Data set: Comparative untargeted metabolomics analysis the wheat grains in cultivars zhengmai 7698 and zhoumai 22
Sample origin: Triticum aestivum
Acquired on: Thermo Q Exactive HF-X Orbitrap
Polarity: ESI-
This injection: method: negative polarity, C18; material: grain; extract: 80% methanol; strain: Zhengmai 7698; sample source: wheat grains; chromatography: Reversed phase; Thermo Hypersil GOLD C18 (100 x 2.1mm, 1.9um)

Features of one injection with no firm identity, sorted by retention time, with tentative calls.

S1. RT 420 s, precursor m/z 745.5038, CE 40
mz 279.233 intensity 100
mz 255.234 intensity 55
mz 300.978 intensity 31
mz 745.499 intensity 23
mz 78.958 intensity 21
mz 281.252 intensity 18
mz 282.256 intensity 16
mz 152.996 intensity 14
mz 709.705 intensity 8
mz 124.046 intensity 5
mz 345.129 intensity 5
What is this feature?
Ion formula C40H74O10P-; adduct and structure open. A better scan would help confirm this.

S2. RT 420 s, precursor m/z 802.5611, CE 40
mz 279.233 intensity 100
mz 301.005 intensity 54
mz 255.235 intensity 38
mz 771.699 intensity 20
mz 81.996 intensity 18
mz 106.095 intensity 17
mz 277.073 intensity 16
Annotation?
Ion formula C43H81NO10P-; adduct and structure open.

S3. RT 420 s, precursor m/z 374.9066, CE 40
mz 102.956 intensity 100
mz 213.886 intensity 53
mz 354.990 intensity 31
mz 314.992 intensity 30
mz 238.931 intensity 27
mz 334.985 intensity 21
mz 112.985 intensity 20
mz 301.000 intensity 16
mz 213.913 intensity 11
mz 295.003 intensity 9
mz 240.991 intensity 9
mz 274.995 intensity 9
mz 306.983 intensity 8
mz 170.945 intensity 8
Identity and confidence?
Reads as salt cluster ion (C5H5O10ClNa5-). The spectrum may be mixed.

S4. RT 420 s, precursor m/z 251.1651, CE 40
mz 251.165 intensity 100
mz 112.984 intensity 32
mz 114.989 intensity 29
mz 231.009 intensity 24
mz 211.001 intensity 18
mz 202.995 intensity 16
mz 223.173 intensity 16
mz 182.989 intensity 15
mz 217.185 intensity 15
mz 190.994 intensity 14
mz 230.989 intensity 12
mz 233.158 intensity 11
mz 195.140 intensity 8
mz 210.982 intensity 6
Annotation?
Ion formula probably C15H23O3-. May be an in-source fragment.

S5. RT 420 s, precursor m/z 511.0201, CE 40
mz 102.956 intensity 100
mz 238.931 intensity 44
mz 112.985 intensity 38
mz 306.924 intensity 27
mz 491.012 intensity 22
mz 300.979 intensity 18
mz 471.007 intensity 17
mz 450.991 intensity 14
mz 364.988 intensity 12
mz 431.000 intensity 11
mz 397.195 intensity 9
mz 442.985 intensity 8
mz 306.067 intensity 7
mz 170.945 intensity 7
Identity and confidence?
Reads as inorganic or metal-containing ion. The spectrum may be mixed.

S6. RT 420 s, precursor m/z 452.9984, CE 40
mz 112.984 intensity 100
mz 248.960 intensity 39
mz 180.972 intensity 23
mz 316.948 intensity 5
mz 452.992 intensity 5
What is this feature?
Reads as inorganic or metal-containing ion. The spectrum may be mixed.

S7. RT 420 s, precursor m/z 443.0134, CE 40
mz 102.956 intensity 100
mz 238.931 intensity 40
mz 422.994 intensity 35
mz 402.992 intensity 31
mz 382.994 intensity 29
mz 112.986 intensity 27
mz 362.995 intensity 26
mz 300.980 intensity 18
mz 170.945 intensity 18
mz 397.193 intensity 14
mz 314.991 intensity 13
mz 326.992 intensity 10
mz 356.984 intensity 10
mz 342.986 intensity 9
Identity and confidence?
Reads as inorganic or metal-containing ion. The spectrum may be mixed.

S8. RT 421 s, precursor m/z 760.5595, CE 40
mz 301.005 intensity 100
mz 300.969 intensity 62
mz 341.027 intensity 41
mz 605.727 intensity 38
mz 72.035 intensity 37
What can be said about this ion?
Ion formula probably C41H78NO11-. This ion alone may not settle the call.

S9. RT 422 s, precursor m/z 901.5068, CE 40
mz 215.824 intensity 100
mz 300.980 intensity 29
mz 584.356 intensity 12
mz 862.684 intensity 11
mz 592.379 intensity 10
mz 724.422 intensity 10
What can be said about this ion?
Ion formula probably C44H79NaO15P-. This ion alone may not settle the call. Some main peaks are unassigned, so the spectrum may be mixed.

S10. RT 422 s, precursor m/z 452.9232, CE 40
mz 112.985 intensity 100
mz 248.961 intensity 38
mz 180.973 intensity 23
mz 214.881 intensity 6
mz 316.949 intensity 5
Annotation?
Reads as inorganic or metal-containing ion.

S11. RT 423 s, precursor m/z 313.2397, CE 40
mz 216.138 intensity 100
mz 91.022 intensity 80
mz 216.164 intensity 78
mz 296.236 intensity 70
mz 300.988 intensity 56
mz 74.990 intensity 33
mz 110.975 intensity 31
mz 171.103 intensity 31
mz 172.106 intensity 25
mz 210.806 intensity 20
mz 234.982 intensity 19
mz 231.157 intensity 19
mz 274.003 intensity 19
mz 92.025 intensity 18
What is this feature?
Ion formula probably C18H33O4-. A better scan would help confirm this. Some main peaks are unassigned, so the spectrum may be mixed.

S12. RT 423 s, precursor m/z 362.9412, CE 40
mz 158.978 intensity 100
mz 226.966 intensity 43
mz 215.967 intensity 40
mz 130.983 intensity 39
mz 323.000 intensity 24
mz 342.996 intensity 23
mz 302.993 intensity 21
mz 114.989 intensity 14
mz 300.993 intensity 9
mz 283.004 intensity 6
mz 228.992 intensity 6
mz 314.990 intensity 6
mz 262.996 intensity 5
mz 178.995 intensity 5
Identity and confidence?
Reads as inorganic or metal-containing ion.

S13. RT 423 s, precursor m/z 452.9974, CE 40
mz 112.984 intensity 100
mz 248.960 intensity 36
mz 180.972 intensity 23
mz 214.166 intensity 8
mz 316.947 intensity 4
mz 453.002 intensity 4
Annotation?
Reads as inorganic or metal-containing ion. The spectrum may be mixed.

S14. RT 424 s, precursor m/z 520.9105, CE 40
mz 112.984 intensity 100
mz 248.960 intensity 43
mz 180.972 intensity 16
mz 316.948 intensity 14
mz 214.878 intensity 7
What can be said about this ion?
Reads as inorganic or metal-containing ion.

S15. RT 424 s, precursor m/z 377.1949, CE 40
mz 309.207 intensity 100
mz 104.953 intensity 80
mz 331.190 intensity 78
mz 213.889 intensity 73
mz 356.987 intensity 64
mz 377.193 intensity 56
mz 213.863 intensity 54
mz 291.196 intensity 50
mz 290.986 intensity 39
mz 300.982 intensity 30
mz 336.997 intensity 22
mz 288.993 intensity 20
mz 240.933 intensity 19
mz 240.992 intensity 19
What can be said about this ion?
Ion formula C19H30NaO6-; adduct and structure open. This ion alone may not settle the call. The spectrum may be mixed.
